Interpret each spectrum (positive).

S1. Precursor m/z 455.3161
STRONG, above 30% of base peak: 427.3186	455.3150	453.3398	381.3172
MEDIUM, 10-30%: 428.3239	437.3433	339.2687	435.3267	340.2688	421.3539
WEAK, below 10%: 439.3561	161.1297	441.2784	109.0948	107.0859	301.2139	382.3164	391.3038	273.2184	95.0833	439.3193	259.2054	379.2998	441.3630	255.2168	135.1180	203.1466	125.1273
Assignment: Tentative composition C29H43O4+. Eluted at 6.3 min.

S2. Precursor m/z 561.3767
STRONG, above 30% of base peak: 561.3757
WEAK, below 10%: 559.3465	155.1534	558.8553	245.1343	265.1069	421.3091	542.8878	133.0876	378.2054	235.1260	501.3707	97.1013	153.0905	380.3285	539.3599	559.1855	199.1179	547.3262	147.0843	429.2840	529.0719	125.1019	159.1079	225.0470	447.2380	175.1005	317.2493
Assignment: Low-mass fragments fit 155.1534 C9H19N2+, 97.1013 C7H13+. Eluted at 6.4 min.

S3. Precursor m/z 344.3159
STRONG, above 30% of base peak: 344.3156 [C20H42NO3+ precursor]	106.0858 [C4H12NO2+]	88.0746 [C4H10NO+]
MEDIUM, 10-30%: 342.2672	283.2654	326.3043 [C20H40NO2+ (loss of H2O)]
WEAK, below 10%: 151.0733	109.1062	284.2657	93.0673	177.0963	100.0764 [C5H10NO+]	267.0534	107.0450	207.2186	185.1251	280.2682	97.1007 [C7H13+]	289.2180	176.1577	108.0859	298.2792	316.0791	225.1627	96.0894	205.1911	326.8246	133.0339
Assignment: The ion is C20H42NO3+. This scan alone may not settle the call. Estimated probability 0.98. Eluted at 6.5 min.
Chance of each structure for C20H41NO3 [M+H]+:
N,N-bis(2-hydroxyethyl)hexadecanamide, CCCCCCCCCCCCCCCC(=O)N(CCO)CCO, p=18%
something else, p=82%

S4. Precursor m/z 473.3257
STRONG, above 30% of base peak: 427.3197 [C28H43O3+ (loss of CH2O2)]	455.3139 [C29H43O4+ (loss of H2O)]	381.3108	428.3252
MEDIUM, 10-30%: 382.3155	471.3105	187.1114 [C13H15O+]	340.2740 [C24H36O+•]	456.3198	243.1739 [C17H23O+]	471.3482
WEAK, below 10%: 429.3289	457.3241	133.0862	189.1649	201.1588	430.3399	189.1305	456.3658	339.2708	173.0972	159.0821	188.1157	147.1145	151.1079	411.3271	453.3342	341.2721
Assignment: Tentative composition C29H45O5+. This scan alone may not settle the call. Estimated probability 0.88. Eluted at 6.3 min.

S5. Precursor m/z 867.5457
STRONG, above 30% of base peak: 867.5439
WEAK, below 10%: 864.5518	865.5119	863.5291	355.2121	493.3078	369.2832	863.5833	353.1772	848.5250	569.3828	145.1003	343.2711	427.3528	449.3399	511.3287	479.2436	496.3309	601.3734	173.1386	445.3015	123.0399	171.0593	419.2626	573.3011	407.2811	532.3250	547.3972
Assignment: Low-mass fragments fit 173.1386 C7H17N4O+, 145.1003 C11H13+. Eluted at 6.5 min.

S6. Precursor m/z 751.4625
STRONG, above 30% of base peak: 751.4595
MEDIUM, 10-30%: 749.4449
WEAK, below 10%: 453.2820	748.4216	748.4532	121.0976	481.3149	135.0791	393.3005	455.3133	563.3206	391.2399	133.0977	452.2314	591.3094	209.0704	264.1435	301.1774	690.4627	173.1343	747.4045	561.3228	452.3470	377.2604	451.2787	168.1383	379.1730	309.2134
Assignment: Low-mass fragments fit 168.1383 C10H18NO+. Eluted at 6.3 min.

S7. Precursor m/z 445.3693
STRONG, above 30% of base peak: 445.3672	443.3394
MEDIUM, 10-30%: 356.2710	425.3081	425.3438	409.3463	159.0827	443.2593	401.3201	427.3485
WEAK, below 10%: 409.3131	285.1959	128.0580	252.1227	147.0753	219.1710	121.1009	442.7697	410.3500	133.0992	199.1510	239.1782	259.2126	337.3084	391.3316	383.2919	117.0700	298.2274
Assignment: Tentative composition C29H49O3+. This scan alone may not settle the call. Eluted at 6.5 min.

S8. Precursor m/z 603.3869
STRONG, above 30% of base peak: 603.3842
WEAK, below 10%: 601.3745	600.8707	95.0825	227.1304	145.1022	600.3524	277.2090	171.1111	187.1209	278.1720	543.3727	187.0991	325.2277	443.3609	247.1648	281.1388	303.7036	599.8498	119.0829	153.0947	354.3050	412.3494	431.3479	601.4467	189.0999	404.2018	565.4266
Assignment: Tentative composition C33H56NaO8+. This scan alone may not settle the call. Eluted at 6.6 min.

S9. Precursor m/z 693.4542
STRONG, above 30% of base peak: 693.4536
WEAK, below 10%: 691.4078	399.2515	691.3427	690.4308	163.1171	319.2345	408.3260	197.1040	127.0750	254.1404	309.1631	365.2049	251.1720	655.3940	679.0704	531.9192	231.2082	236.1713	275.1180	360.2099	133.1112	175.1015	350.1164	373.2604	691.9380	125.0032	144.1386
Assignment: Low-mass fragments fit 144.1386 C8H18NO+, 127.0750 C7H11O2+. Eluted at 6.3 min.

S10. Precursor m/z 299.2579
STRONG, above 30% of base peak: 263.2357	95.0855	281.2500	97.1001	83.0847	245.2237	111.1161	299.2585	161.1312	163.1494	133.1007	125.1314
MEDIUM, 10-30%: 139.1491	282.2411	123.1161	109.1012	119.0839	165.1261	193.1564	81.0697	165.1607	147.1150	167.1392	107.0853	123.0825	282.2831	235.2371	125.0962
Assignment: The ion is C18H35O3+. Eluted at 6.6 min.

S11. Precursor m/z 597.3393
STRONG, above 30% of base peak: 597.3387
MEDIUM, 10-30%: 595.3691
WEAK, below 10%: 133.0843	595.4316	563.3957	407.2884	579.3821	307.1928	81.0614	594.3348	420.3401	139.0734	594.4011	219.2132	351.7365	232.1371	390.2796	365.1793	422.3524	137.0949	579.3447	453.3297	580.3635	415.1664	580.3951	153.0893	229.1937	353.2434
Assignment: No annotation. Eluted at 6.3 min.

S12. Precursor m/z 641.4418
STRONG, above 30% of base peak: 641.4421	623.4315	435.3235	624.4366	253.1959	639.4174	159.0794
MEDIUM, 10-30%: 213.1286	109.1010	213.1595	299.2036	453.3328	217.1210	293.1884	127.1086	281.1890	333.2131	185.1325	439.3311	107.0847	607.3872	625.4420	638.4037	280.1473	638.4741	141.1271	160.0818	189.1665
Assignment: Tentative composition C39H61O7+. Eluted at 6.5 min.

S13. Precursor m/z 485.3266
STRONG, above 30% of base peak: 485.3252 [C30H45O5+ precursor]	439.3187 [C29H43O3+ (loss of CH2O2)]
MEDIUM, 10-30%: 411.3246 [C28H43O2+ (loss of C2H2O3)]	369.3157 [C26H41O+ (loss of C4H4O4)]	193.1216 [C12H17O2+]
WEAK, below 10%: 440.3218	165.1272 [C11H17O+]	367.2983 [C26H39O+ (loss of C4H6O4)]	412.3350	393.3110	137.1316 [C10H17+]	468.3179	383.3281	469.3318	231.1720	211.1314	351.3069	483.3432	467.3092	299.2324	443.3489	185.1320 [C14H17+]	325.2162 [C22H29O2+ (loss of C8H16O3)]	370.3184	123.1134	189.1164	394.3337	213.1609
Assignment: Ion C30H45O5+, likely [M+H]+ of C30H44O5; structure open. Estimated probability 0.85. Eluted at 6.6 min.
Chance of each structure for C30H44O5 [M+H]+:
CC1(C(=O)O)CCC2(C)CCC3(C)C(=CC(=O)C4C5(C)CCCC(C)(C(=O)O)C5CCC43C)C2C1, p=10%
C=C(C)C1CCC2(C(=O)O)CCC3(C)C(CCC4C5(C)CC(=O)OC(=O)C(C)(C)C5CCC43C)C12, p=6%
something else, p=84%

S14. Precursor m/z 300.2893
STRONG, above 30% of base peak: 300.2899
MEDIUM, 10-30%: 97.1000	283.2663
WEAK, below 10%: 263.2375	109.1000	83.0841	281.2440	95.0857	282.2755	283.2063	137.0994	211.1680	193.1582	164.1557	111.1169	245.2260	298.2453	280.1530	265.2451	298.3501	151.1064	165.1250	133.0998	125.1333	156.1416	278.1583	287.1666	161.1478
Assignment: The ion is C18H38NO2+. Eluted at 6.6 min.

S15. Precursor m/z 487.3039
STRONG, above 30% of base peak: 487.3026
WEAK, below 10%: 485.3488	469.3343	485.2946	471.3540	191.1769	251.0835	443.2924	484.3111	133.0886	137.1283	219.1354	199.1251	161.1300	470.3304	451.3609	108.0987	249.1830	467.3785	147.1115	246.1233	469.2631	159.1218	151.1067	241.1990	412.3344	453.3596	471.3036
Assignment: Tentative composition C27H44NaO6+. This scan alone may not settle the call. Eluted at 6.3 min.

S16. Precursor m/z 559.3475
STRONG, above 30% of base peak: 227.1259	371.2434 [C20H35O6+ (loss of C9H16O4)]	415.2330 [C21H35O8+ (loss of C8H16O2)]	397.2227 [C21H33O7+ (loss of C8H18O3)]	541.3394	125.0953 [C8H13O+]	372.2470
MEDIUM, 10-30%: 171.1018 [C9H15O3+]	542.3431	189.1113 [C9H17O4+]	398.2255	245.1409	416.2355
WEAK, below 10%: 201.1464	153.0907 [C9H13O2+]	228.1292	543.3624	319.2231	190.1184	373.2488	416.2791	97.1003 [C7H13+]	556.3430	127.1110 [C8H15O+]	385.2755	557.3279	353.2410	187.1513
Assignment: Tentative composition C29H51O10+. Estimated probability 0.81. Eluted at 6.2 min.

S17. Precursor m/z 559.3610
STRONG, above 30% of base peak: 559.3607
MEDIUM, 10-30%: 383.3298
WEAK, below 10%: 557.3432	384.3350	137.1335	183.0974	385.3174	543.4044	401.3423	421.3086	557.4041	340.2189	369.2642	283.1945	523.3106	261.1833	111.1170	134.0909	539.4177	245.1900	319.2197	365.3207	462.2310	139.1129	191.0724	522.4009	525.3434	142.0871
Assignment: Precursor loses C6H8O6 to 383.3298. Low-mass fragments fit 111.1170 C8H15+. Eluted at 6.6 min.

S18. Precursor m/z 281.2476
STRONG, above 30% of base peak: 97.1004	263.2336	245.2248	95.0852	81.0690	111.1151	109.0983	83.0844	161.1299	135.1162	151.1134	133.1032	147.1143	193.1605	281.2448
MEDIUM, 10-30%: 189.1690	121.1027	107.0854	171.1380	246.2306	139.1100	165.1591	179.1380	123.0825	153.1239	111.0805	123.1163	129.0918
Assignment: The ion is C18H33O2+. This scan alone may not settle the call. Eluted at 6.6 min.

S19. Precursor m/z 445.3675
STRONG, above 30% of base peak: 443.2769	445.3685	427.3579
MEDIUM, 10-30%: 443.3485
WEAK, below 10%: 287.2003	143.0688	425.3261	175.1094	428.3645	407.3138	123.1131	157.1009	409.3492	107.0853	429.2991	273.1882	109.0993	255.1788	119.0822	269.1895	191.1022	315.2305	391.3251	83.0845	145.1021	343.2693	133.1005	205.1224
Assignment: Tentative composition C29H49O3+. Eluted at 6.3 min.
